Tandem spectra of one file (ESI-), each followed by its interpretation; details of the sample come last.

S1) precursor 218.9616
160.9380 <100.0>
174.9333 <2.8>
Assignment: Ion formula C8H5Cl2O3-; adduct and structure open. This scan alone may not settle the call. Much of the strong signal is not assigned to this ion. Eluted at 42.0 min. Collision energy 35.

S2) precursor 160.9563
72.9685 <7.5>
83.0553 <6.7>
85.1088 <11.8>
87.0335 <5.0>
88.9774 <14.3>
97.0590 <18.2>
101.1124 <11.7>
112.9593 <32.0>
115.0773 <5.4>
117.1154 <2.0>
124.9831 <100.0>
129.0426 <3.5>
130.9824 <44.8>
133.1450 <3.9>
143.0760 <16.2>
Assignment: Ion formula C6H3Cl2O-; adduct and structure open. This scan alone may not settle the call. Much of the strong signal is not assigned to this ion. Eluted at 41.8 min. Collision energy 35.

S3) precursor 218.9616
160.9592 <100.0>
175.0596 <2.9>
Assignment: Ion formula C8H5Cl2O3-; adduct and structure open. This scan alone may not settle the call. Much of the strong signal is not assigned to this ion. Eluted at 41.8 min. Collision energy 35.

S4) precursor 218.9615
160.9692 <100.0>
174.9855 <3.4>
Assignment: Best ion formula, uncertain: C8H5Cl2O3-. Much of the strong signal is not assigned to this ion. Eluted at 42.0 min. Collision energy 35.

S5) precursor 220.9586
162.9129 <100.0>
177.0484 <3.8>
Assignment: Ion formula C8H5Cl2O3-; adduct and structure open. The selected precursor is its M+2 isotope peak. Eluted at 41.8 min. Collision energy 35.

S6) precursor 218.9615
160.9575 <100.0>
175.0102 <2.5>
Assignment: [M-H]- of C8H6Cl2O3; a weak lead is 2,4-Dichlorophenoxyacetic acid, O=C(O)COc1ccc(Cl)cc1Cl or something close to it. Likely class: Benzene and substituted derivatives. Confidence 0.66. Eluted at 42.1 min. Collision energy 35.
Fragment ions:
160.9575 C6H3Cl2O- loss of C2H2O2
Candidates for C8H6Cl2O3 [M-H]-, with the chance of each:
2,4-Dichlorophenoxyacetic acid, O=C(O)COc1ccc(Cl)cc1Cl: 35%
none of these: 65%

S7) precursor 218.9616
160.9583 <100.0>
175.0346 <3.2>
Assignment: Ion formula C8H5Cl2O3-; adduct and structure open. Much of the strong signal is not assigned to this ion. Eluted at 42.0 min. Collision energy 35.

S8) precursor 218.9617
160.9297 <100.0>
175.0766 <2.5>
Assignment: Best ion formula, uncertain: C8H5Cl2O3-. This scan alone may not settle the call. Much of the strong signal is not assigned to this ion. Eluted at 41.9 min. Collision energy 35.

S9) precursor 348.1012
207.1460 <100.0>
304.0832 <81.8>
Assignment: Best ion formula, uncertain: C16H18N3O4S-. This scan alone may not settle the call. Much of the strong signal is not assigned to this ion. Eluted at 41.8 min. Collision energy 35.

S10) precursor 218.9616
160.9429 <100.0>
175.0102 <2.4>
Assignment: Best ion formula, uncertain: C8H5Cl2O3-. This scan alone may not settle the call. Much of the strong signal is not assigned to this ion. Eluted at 42.0 min. Collision energy 35.

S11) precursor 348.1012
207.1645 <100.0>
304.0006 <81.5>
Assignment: Best ion formula, uncertain: C16H18N3O4S-. This scan alone may not settle the call. Much of the strong signal is not assigned to this ion. Eluted at 41.9 min. Collision energy 35.

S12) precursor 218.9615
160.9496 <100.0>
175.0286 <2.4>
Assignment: Best ion formula, uncertain: C8H5Cl2O3-. Much of the strong signal is not assigned to this ion. Eluted at 41.9 min. Collision energy 35.

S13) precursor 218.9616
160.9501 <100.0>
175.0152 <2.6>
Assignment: Ion formula C8H5Cl2O3-; adduct and structure open. This scan alone may not settle the call. Much of the strong signal is not assigned to this ion. Eluted at 42.1 min. Collision energy 35.

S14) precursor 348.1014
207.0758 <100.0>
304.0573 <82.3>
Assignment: [M-H]- of C16H19N3O4S; a weak lead is Ampicillin, CC1(C)SC2C(NC(=O)C(N)c3ccccc3)C(=O)N2C1C(=O)O or something close to it. This scan alone may not settle the call. Confidence 0.56. Eluted at 41.9 min. Collision energy 35.
Fragment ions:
207.0758 C10H11N2O3- loss of C6H7NOS
Candidates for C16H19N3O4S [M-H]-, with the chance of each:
Ampicillin, CC1(C)SC2C(NC(=O)C(N)c3ccccc3)C(=O)N2C1C(=O)O: 56%
CC1(C)SC2CN(NC(=O)Cc3ccccc3)C(=O)N2C1C(=O)O: 6%
Penicillin T, CC1(C)SC2C(NC(=O)Cc3ccc(N)cc3)C(=O)N2C1C(=O)O: 6%
cephradine, CC1=C(C(=O)O)N2C(=O)C(NC(=O)C(N)C3=CCC=CC3)C2SC1: 4%
none of these: 28%

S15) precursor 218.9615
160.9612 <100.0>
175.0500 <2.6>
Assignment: Ion formula C8H5Cl2O3-; adduct and structure open. Much of the strong signal is not assigned to this ion. Eluted at 41.8 min. Collision energy 35.

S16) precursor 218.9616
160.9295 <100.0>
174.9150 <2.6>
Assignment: Best ion formula, uncertain: C8H5Cl2O3-. This scan alone may not settle the call. Much of the strong signal is not assigned to this ion. Eluted at 41.9 min. Collision energy 35.

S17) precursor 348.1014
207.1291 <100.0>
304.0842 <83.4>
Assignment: Best ion formula, uncertain: C16H18N3O4S-. This scan alone may not settle the call. Much of the strong signal is not assigned to this ion. Eluted at 41.9 min. Collision energy 35.

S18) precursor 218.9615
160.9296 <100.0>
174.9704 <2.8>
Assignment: Likely formula C8H6Cl2O3 ([M-H]-, ion C8H5Cl2O3-). Much of the strong signal is not assigned to this ion. Eluted at 42.1 min. Collision energy 35.

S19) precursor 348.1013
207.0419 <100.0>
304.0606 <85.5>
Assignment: [M-H]- of C16H19N3O4S; a weak lead is Ampicillin, CC1(C)SC2C(NC(=O)C(N)c3ccccc3)C(=O)N2C1C(=O)O or something close to it. This scan alone may not settle the call. Confidence 0.56. Eluted at 41.8 min. Collision energy 35.
Fragment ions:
207.0419 C9H7N2O4- loss of C7H11NS
Candidates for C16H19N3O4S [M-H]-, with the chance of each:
Ampicillin, CC1(C)SC2C(NC(=O)C(N)c3ccccc3)C(=O)N2C1C(=O)O: 56%
CC1(C)SC2CN(NC(=O)Cc3ccccc3)C(=O)N2C1C(=O)O: 6%
Penicillin T, CC1(C)SC2C(NC(=O)Cc3ccc(N)cc3)C(=O)N2C1C(=O)O: 6%
cephradine, CC1=C(C(=O)O)N2C(=O)C(NC(=O)C(N)C3=CCC=CC3)C2SC1: 4%
none of these: 28%

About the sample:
Listed for the study as a whole: Jatropha curcas, blank sample
MS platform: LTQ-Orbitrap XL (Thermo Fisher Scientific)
Sample: isolate: KDRI2022_SE15_JC0003; organism: Jatropha curcas; tissue: fruit
Project: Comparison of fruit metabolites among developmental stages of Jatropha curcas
